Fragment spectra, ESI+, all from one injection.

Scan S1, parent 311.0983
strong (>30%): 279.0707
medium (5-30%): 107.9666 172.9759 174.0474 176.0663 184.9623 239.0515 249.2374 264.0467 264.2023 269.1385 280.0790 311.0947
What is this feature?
[M+H]+ of C15H13F3N2O2; best candidate, uncertain: COC(=O)c1cccnc1Nc1cccc(C(F)(F)F)c1C. RT 11.1 min.
Peak formulas, by exact mass: 176.0663: C8H9F3N+; 279.0707: C14H10F3N2O+ (CH4O lost)
Possible structures for C15H13F3N2O2 [M+H]+ (probability): COC(=O)c1cccnc1Nc1cccc(C(F)(F)F)c1C: 0.51; other: 0.49

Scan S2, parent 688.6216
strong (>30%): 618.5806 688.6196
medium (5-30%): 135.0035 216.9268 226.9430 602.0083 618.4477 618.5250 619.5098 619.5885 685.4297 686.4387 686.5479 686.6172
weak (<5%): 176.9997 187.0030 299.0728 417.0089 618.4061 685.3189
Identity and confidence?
The ion is C42H83NNaO4+. Another ion of the same compound would help confirm this. RT 10.9 min.

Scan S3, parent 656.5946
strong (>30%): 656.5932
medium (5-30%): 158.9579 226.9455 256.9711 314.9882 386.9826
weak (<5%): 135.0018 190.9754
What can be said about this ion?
The ion is C41H79NNaO3+. Another ion of the same compound would help confirm this. RT 11.0 min.

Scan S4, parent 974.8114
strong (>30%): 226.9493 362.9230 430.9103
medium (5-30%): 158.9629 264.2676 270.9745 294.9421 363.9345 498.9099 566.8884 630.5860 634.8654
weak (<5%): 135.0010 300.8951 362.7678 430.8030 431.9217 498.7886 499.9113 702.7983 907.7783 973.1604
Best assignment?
Reads as salt cluster ion (C14H14O28Na15+). RT 11.3 min.

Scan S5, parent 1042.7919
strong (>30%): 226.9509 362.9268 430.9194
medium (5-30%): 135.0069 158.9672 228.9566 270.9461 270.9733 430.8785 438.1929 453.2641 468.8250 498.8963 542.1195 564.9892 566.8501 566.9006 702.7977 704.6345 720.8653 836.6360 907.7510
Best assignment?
Ion formula probably C64H109NNaO8+. Another ion of the same compound would help confirm this. Some main peaks are unassigned, so the spectrum may be mixed. RT 10.5 min.

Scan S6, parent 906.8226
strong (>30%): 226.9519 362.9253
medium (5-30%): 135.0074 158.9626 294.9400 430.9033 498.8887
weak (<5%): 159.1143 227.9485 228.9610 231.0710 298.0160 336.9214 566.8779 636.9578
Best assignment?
Reads as salt cluster ion (C13H13O26Na14+). This scan alone may not settle the call. RT 11.2 min.

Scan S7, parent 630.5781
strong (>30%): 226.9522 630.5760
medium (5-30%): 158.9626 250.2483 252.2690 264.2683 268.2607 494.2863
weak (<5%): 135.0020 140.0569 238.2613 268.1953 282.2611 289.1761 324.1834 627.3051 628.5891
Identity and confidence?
Ion formula probably C39H77NNaO3+. RT 11.1 min.

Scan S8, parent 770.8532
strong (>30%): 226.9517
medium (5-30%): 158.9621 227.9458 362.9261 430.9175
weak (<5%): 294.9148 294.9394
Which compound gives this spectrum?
Reads as salt cluster ion (C11H7O18F6Na10+). This scan alone may not settle the call. RT 10.9 min.

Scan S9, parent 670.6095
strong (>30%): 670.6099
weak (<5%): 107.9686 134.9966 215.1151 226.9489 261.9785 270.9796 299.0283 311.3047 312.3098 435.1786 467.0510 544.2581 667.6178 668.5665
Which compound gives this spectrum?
Likely inorganic or metal-containing ion. This scan alone may not settle the call. RT 11.4 min.

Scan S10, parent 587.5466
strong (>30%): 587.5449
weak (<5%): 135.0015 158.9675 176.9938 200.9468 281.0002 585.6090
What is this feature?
Likely inorganic or metal-containing ion. This scan alone may not settle the call. RT 10.6 min.

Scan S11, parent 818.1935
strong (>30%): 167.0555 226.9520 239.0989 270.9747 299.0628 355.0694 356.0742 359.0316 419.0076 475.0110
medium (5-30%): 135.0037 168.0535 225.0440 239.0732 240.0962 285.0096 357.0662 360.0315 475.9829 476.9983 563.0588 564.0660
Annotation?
Likely siloxane background ion. This scan alone may not settle the call. RT 11.2 min.

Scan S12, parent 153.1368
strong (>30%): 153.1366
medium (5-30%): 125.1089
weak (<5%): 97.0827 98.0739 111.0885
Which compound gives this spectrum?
Ion formula probably C9H17N2+. This scan alone may not settle the call. RT 10.9 min.

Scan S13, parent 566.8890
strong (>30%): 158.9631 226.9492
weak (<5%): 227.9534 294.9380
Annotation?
Likely inorganic or metal-containing ion. RT 10.5 min.

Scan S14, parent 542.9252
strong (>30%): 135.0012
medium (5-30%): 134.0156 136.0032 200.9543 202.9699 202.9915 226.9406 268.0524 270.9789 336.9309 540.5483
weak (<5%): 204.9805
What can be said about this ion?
Likely inorganic or metal-containing ion. This scan alone may not settle the call. RT 11.3 min.

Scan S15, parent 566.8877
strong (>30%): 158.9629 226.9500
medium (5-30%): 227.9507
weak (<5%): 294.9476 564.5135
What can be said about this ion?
Likely inorganic or metal-containing ion. RT 11.0 min.

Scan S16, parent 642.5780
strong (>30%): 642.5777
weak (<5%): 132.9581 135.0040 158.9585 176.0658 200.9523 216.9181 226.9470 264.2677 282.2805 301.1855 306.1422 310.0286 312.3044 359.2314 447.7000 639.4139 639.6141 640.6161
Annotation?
Ion formula probably C42H76NO3+. This scan alone may not settle the call. RT 10.6 min.

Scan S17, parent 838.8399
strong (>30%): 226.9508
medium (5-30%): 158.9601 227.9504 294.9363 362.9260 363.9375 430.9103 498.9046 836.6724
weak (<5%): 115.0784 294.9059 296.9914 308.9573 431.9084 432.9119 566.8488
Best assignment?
Reads as salt cluster ion (C12H8O20F6Na11+). RT 11.0 min.

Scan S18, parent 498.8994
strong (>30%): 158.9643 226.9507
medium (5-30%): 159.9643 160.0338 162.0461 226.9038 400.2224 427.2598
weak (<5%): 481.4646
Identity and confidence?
Likely inorganic or metal-containing ion. This scan alone may not settle the call. RT 10.7 min.

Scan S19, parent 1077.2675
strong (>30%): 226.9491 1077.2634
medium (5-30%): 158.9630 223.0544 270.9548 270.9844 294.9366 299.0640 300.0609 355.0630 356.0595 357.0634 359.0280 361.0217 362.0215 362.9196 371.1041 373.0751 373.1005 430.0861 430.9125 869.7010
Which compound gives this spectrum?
Likely siloxane background ion. This scan alone may not settle the call. RT 10.9 min.

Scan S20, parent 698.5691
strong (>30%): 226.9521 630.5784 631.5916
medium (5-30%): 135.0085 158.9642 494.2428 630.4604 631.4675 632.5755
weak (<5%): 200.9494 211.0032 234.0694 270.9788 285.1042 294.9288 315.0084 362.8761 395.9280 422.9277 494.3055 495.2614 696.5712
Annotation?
Likely inorganic or metal-containing ion. This scan alone may not settle the call. RT 11.1 min.

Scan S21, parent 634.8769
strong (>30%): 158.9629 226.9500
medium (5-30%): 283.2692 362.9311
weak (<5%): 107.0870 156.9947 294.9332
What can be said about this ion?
Likely inorganic or metal-containing ion. RT 10.7 min.

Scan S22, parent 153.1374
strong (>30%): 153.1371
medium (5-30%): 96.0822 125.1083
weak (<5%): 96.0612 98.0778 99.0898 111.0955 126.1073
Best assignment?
The ion is C9H17N2+. This scan alone may not settle the call. RT 11.4 min.

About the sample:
Source given for the study: animalia
Acquired on: maXis
Preparation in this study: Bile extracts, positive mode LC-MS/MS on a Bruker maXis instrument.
Method: positive mode LC-MS/MS, maXis
Material: bile
Study: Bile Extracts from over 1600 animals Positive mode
Keywords: Bile Acids, Animals, Bile Salts
